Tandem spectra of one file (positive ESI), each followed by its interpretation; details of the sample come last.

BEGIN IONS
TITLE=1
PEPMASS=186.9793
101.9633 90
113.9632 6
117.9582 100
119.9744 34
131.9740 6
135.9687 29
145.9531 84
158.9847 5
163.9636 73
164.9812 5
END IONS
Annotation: Reads as inorganic or metal-containing ion. Confidence 0.80. Retention 32.5 min.

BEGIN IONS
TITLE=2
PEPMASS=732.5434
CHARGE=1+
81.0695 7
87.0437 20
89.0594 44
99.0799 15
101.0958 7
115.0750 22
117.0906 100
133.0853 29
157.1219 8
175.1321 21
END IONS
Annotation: C36H78NO13+; most likely C36H74O13 as [M+NH4]+. No structure assigned. Class: Organooxygen compounds. Confidence 0.79. Retention 32.5 min.
Peak formulas, by exact mass: 81.0695 C6H9+; 87.0437 C4H7O2+; 89.0594 C4H9O2+; 99.0799 C6H11O+; 101.0958 C6H13O+; 115.0750 C6H11O2+; 117.0906 C6H13O2+; 133.0853 C6H13O3+; 157.1219 C9H17O2+; 175.1321 C9H19O3+

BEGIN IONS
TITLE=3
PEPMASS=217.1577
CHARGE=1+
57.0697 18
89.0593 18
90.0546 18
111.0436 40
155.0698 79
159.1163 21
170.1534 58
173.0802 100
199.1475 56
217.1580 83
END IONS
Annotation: Tentative composition C15H21O+. Retention 32.6 min.

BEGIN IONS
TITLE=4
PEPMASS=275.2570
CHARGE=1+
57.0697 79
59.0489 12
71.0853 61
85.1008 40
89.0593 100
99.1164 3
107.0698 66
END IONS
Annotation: Likely 2-(2-dodecoxyethoxy)ethanol, CCCCCCCCCCCCOCCOCCO or a close isomer (C16H34O3, [M+H]+). Class: Organooxygen compounds. Confidence 0.77. Retention 32.2 min.
Peak formulas, by exact mass: 57.0697 C4H9+; 59.0489 C3H7O+; 71.0853 C5H11+; 85.1008 C6H13+; 107.0698 C4H11O3+
Possible structures for C16H34O3 [M+H]+ (probability): 77% 2-(2-dodecoxyethoxy)ethanol, CCCCCCCCCCCCOCCOCCO; 23% other

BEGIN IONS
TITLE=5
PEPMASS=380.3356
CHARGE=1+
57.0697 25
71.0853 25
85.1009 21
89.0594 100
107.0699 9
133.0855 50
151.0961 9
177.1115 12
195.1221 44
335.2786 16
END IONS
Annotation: Likely 3,6,9,12-Tetraoxatetracosan-1-ol, CCCCCCCCCCCCOCCOCCOCCOCCO or a close isomer (C20H42O5, [M+NH4]+). Class: Organooxygen compounds. Confidence 0.79. Retention 32.1 min.
Peak formulas, by exact mass: 57.0697 C4H9+; 71.0853 C5H11+; 85.1009 C6H13+; 107.0699 C4H11O3+; 151.0961 C6H15O4+; 195.1221 C8H19O5+; 335.2786 C18H39O5+ (C2H7N lost)
Possible structures for C20H42O5 [M+NH4]+ (probability): 79% 3,6,9,12-Tetraoxatetracosan-1-ol, CCCCCCCCCCCCOCCOCCOCCOCCO; 5% 2-[2-[2-[2-(5-methylundecoxy)ethoxy]ethoxy]ethoxy]ethanol, CCCCCCC(C)CCCCOCCOCCOCCOCCO; 16% other

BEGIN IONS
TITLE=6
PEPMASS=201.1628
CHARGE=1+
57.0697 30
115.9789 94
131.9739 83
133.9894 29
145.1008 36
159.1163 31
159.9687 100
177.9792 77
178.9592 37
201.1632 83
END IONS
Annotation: Tentative composition C15H21+. Much of the strong signal is not assigned to this ion. Retention 32.4 min.

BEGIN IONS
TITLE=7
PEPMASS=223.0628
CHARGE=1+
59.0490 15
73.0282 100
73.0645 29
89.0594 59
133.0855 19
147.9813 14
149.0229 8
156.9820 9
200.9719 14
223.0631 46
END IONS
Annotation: By mass alone: 133.0855 C6H13O3+, 89.0594 C4H9O2+, 73.0645 C4H9O+, 73.0282 C3H5O2+, 59.0490 C3H7O+. Possible markers: 133.0855 (polyethylene glycol unit), 89.0594 (polyethylene glycol unit). Retention 32.3 min.

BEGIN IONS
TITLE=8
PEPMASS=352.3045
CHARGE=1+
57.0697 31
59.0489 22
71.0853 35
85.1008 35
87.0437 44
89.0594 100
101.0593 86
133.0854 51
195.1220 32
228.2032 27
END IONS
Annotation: Tentatively 2-[2-[2-(2-decoxyethoxy)ethoxy]ethoxy]ethanol, CCCCCCCCCCOCCOCCOCCOCCO or a related isomer (C18H38O5, [M+NH4]+). Class: Organooxygen compounds. Confidence 0.51. Retention 32.2 min.
Peak formulas, by exact mass: 57.0697 C4H9+; 59.0489 C3H7O+; 71.0853 C5H11+; 85.1008 C6H13+; 87.0437 C4H7O2+; 101.0593 C5H9O2+; 195.1220 C8H19O5+

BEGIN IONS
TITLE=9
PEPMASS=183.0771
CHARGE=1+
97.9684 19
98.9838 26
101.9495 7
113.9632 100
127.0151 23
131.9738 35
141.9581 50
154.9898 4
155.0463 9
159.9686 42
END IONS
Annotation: Tentative composition C6H16O4P+. Much of the strong signal is not assigned to this ion. Retention 32.2 min.

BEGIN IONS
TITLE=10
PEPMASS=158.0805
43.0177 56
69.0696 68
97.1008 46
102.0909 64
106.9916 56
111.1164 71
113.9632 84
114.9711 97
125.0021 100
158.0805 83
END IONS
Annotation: Tentative composition C7H12NO3+. The call may need more than this one scan. Retention 32.3 min.

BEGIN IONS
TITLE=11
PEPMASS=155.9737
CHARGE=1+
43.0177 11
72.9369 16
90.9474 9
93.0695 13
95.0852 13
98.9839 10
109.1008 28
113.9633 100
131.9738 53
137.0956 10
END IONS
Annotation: Probably not a sample metabolite as such: iron adduct ion, FeC4H6NO2+. Confidence 0.97. Retention 32.1 min.

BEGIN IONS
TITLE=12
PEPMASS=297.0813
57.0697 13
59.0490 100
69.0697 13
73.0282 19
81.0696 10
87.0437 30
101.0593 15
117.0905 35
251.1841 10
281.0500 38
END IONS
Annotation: By mass alone: 101.0593 C5H9O2+, 87.0437 C4H7O2+, 81.0696 C6H9+, 73.0282 C3H5O2+, 69.0697 C5H9+, 59.0490 C3H7O+, 57.0697 C4H9+. Retention 32.5 min.

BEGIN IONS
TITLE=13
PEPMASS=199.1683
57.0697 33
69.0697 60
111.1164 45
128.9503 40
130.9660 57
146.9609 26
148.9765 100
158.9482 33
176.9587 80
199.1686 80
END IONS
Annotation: C12H23O2+; most likely C12H22O2 as [M+H]+. No structure assigned. Much of the strong signal is not assigned to this ion. Retention 32.4 min.

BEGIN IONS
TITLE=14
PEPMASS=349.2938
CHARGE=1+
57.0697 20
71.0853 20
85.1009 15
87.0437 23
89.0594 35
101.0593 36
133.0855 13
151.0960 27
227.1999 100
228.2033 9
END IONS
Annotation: Tentative composition C19H41O5+. Class: Organooxygen compounds. Confidence 0.84. Retention 32.2 min.
Peak formulas, by exact mass: 57.0697 C4H9+; 71.0853 C5H11+; 85.1009 C6H13+; 87.0437 C4H7O2+; 101.0593 C5H9O2+; 151.0960 C6H15O4+

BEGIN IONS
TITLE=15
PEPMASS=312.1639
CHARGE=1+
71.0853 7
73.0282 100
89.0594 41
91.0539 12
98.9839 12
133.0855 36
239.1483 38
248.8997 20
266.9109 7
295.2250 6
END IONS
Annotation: C12H26NO8+; most likely C12H22O8 as [M+NH4]+. No structure assigned. Confidence 0.77. Retention 32.4 min.
Peak formulas, by exact mass: 71.0853 C5H11+; 73.0282 C3H5O2+; 89.0594 C4H9O2+; 91.0539 C7H7+; 133.0855 C6H13O3+; 239.1483 C10H23O6+ (C2H3NO2 lost)
Possible structures for C12H22O8 [M+NH4]+ (probability): 14% O=COCCOCCOCCOCCOCCOC=O (in silico); 7% O=C(O)CCOCCOCCOCCOCCC(=O)O; 79% other

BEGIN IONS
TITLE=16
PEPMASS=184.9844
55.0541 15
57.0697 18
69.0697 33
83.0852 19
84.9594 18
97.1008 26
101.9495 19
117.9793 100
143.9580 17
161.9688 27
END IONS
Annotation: No confident match or formula. Retention 32.2 min.

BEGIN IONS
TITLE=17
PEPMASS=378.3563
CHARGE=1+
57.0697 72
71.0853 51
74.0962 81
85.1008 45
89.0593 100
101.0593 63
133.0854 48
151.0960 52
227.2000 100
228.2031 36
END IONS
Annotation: Tentative composition C21H48NO4+. Confidence 0.78. Retention 32.2 min.
Peak formulas, by exact mass: 57.0697 C4H9+; 71.0853 C5H11+; 85.1008 C6H13+; 101.0593 C5H9O2+; 151.0960 C6H15O4+

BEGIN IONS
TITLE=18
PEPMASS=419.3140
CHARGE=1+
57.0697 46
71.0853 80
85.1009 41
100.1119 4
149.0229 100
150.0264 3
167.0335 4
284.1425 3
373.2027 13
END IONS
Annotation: Candidate ion formulas, none certain: C26H43O4+ 0.75. Assuming C26H43O4+: main product ions: 149.0229 C8H5O3+, 85.1009 C6H13+, 71.0853 C5H11+, 57.0697 C4H9+. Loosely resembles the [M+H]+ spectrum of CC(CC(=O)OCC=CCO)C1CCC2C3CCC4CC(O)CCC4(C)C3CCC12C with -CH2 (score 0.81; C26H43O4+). Retention 32.2 min.

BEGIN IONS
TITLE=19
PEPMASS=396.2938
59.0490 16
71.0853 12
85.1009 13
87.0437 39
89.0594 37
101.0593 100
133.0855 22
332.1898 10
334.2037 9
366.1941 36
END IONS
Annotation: C19H42NO7+; most likely C19H38O7 as [M+NH4]+. No structure assigned. Confidence 0.81. Retention 32.5 min.
Peak formulas, by exact mass: 59.0490 C3H7O+; 71.0853 C5H11+; 85.1009 C6H13+; 87.0437 C4H7O2+; 89.0594 C4H9O2+; 101.0593 C5H9O2+; 133.0855 C6H13O3+

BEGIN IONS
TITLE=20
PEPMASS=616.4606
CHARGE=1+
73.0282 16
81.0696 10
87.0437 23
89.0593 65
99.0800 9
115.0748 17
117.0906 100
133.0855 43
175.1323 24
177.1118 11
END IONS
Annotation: Likely PPG (10), CC(O)COC(C)COC(C)COC(C)COC(C)COC(C)COC(C)COC(C)COC(C)COC(C)CO or a close isomer (C30H62O11, [M+NH4]+). Class: Organooxygen compounds. Confidence 0.85. Retention 32.5 min.
Peak formulas, by exact mass: 73.0282 C3H5O2+; 81.0696 C6H9+; 87.0437 C4H7O2+; 89.0593 C4H9O2+; 99.0800 C6H11O+; 115.0748 C6H11O2+; 117.0906 C6H13O2+; 133.0855 C6H13O3+; 175.1323 C9H19O3+; 177.1118 C8H17O4+
Possible structures for C30H62O11 [M+NH4]+ (probability): 23% PPG (10), CC(O)COC(C)COC(C)COC(C)COC(C)COC(C)COC(C)COC(C)COC(C)COC(C)CO; 5% CC(O)COC(C)COC(C)COC(C)COC(C)COCC(C)OCC(C)OCC(C)OCC(C)OCC(C)O; 72% other

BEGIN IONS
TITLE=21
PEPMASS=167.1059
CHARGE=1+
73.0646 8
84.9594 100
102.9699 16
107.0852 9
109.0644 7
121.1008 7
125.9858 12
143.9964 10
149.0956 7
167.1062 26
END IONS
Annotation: Tentative composition C10H15O2+. Much of the strong signal is not assigned to this ion. Retention 32.4 min.

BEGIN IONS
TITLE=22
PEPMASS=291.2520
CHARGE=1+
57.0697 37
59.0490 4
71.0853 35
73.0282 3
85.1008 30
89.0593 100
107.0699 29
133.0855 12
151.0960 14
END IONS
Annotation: Tentatively 2-[2-(2-decoxyethoxy)ethoxy]ethanol, CCCCCCCCCCOCCOCCOCCO or a related isomer (C16H34O4, [M+H]+). Confidence 0.55. Retention 32.2 min.
Peak formulas, by exact mass: 57.0697 C4H9+; 59.0490 C3H7O+; 71.0853 C5H11+; 85.1008 C6H13+; 107.0699 C4H11O3+; 151.0960 C6H15O4+
Possible structures for C16H34O4 [M+H]+ (probability): 55% 2-[2-(2-decoxyethoxy)ethoxy]ethanol, CCCCCCCCCCOCCOCCOCCO; 4% 2-[2-(2-decan-2-yloxyethoxy)ethoxy]ethanol, CCCCCCCCC(C)OCCOCCOCCO; 41% other

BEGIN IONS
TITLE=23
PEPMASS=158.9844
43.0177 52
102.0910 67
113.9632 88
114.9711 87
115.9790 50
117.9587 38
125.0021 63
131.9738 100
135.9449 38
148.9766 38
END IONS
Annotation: Probably not a sample metabolite as such: iron adduct ion, FeC3H7N2O2+. Confidence 0.97. Retention 32.5 min.

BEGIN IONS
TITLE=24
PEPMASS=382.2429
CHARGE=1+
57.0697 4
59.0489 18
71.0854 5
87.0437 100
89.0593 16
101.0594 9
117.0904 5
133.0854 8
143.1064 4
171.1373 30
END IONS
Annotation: By mass alone: 171.1373 C10H19O2+, 133.0854 C6H13O3+, 117.0904 C6H13O2+, 101.0594 C5H9O2+, 89.0593 C4H9O2+, 87.0437 C4H7O2+, 59.0489 C3H7O+. Possible markers: 89.0593 (polyethylene glycol unit). Candidate ion formulas, none certain: C17H36NO8+ 0.08. Retention 32.1 min.

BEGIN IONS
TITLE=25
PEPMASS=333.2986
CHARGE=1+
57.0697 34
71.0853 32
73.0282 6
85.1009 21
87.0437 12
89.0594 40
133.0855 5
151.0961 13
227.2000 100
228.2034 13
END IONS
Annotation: Composition C19H41O4+; not identified further. Confidence 0.98. Retention 32.1 min.
Peak formulas, by exact mass: 57.0697 C4H9+; 71.0853 C5H11+; 73.0282 C3H5O2+; 85.1009 C6H13+; 87.0437 C4H7O2+; 151.0961 C6H15O4+

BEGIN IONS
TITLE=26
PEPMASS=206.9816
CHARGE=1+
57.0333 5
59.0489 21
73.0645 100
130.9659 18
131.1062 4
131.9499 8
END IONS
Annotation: No confident match or formula. Retention 32.4 min.

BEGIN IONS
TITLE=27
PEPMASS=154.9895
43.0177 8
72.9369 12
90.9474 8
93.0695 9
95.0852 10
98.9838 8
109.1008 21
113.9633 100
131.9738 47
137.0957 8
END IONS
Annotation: Probably not a sample metabolite as such: iron adduct ion, FeC4H7N2O+. Confidence 0.92. Retention 32.4 min.

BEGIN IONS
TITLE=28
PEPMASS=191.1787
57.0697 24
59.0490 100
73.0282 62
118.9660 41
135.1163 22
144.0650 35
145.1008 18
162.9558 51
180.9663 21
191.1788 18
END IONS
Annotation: Tentative composition C14H23+. The call may need more than this one scan. Much of the strong signal is not assigned to this ion. Retention 32.3 min.

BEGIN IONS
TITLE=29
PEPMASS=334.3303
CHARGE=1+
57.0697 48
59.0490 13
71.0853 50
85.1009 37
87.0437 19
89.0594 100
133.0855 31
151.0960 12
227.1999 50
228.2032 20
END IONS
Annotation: C19H44NO3+; most likely C19H40O3 as [M+NH4]+. No structure assigned. Confidence 0.80. Retention 32.5 min.
Peak formulas, by exact mass: 57.0697 C4H9+; 59.0490 C3H7O+; 71.0853 C5H11+; 85.1009 C6H13+; 87.0437 C4H7O2+
Possible structures for C19H40O3 [M+NH4]+ (probability): 46% 2-(2-pentadecoxyethoxy)ethanol, CCCCCCCCCCCCCCCOCCOCCO; 54% other

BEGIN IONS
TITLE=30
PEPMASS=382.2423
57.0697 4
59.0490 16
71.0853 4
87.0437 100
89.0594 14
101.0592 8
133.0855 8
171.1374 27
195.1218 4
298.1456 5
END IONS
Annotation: Candidate ion formulas, none certain: C17H36NO8+ 0.63. The first would be C17H32O8 as [M+NH4]+. Assuming C17H36NO8+: main product ions: 195.1218 C8H19O5+, 171.1374 C10H19O2+, 133.0855 C6H13O3+, 101.0592 C5H9O2+, 89.0594 C4H9O2+, 87.0437 C4H7O2+, 71.0853 C5H11+, 59.0490 C3H7O+, 57.0697 C4H9+. Retention 32.5 min.

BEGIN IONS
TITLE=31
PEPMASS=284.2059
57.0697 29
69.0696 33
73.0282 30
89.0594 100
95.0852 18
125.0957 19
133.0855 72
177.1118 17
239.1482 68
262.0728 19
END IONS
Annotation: Tentative composition C12H30NO6+. The call may need more than this one scan. Confidence 0.54. Retention 32.1 min.
Peak formulas, by exact mass: 57.0697 C4H9+; 69.0696 C5H9+; 73.0282 C3H5O2+; 89.0594 C4H9O2+; 95.0852 C7H11+; 125.0957 C8H13O+; 133.0855 C6H13O3+; 239.1482 C10H23O6+ (C2H7N lost)
Possible structures for C12H26O6 [M+NH4]+ (probability): 24% 3,6,9,12,15-Pentaoxaheptadecan-1-ol, CCOCCOCCOCCOCCOCCO; 76% other

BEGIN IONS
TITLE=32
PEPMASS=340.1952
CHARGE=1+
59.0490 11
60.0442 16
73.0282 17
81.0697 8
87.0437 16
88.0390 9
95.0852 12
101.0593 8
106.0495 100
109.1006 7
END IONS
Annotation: Tentative composition C14H30NO8+. This scan alone may not settle the call. Confidence 0.88. Retention 32.4 min.
Peak formulas, by exact mass: 59.0490 C3H7O+; 73.0282 C3H5O2+; 81.0697 C6H9+; 87.0437 C4H7O2+; 95.0852 C7H11+; 101.0593 C5H9O2+; 109.1006 C8H13+

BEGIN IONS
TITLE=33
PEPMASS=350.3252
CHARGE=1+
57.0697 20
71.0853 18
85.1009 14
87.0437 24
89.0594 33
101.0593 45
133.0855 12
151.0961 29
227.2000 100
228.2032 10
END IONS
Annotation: C19H44NO4+; most likely C19H40O4 as [M+NH4]+. No structure assigned. Class: Organooxygen compounds. Confidence 0.88. Retention 32.2 min.
Peak formulas, by exact mass: 57.0697 C4H9+; 71.0853 C5H11+; 85.1009 C6H13+; 87.0437 C4H7O2+; 101.0593 C5H9O2+; 151.0961 C6H15O4+
Possible structures for C19H40O4 [M+NH4]+ (probability): 45% 2-[2-(2-tridecoxyethoxy)ethoxy]ethanol, CCCCCCCCCCCCCOCCOCCOCCO; 5% 2-[2-[2-(11-methyldodecoxy)ethoxy]ethoxy]ethanol, CC(C)CCCCCCCCCCOCCOCCOCCO; 50% other

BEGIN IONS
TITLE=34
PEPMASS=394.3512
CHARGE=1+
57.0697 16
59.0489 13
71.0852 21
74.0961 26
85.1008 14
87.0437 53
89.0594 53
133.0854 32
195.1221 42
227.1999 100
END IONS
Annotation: Tentative composition C21H48NO5+. Confidence 0.84. Retention 32.3 min.
Peak formulas, by exact mass: 57.0697 C4H9+; 59.0489 C3H7O+; 71.0852 C5H11+; 85.1008 C6H13+; 87.0437 C4H7O2+; 195.1221 C8H19O5+

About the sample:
Species: Archangium primigenium
MS platform: Orbitrap Fusion
Method: Orbitrap Fusion
Title: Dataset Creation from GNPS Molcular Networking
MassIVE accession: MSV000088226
